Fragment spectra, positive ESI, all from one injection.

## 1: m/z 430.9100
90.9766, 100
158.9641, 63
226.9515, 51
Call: Reads as inorganic or metal-containing ion. Confidence 0.80. tR 11.8 min.

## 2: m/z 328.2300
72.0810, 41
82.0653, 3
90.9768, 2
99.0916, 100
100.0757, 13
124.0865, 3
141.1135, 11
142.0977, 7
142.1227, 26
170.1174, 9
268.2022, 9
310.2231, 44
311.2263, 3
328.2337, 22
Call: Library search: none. Formula: undetermined. By mass alone: 170.1174 C9H16NO2+, 142.1227 C8H16NO+, 100.0757 C5H10NO+, 99.0916 C5H11N2+, 72.0810 C4H10N+. tR 11.8 min.

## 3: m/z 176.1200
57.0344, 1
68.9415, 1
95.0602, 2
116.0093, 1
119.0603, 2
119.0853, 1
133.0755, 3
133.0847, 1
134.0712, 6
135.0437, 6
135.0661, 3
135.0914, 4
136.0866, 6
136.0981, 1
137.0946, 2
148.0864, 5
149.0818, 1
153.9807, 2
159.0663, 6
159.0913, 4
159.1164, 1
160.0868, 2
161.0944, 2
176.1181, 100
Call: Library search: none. Formula: undetermined. By mass alone: 160.0868 C9H10N3+, 159.1164 C12H15+, 134.0712 C7H8N3+, 119.0853 C9H11+, 119.0603 C7H7N2+, 95.0602 C5H7N2+. tR 11.8 min.

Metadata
Species: Homo sapiens
MS platform: Q Exactive
Preparation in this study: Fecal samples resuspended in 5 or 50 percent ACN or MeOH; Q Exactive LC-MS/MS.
Sample: material: feces; extract: 5% methanol
Dataset: Fecal characterization test dataset
Tags: feces
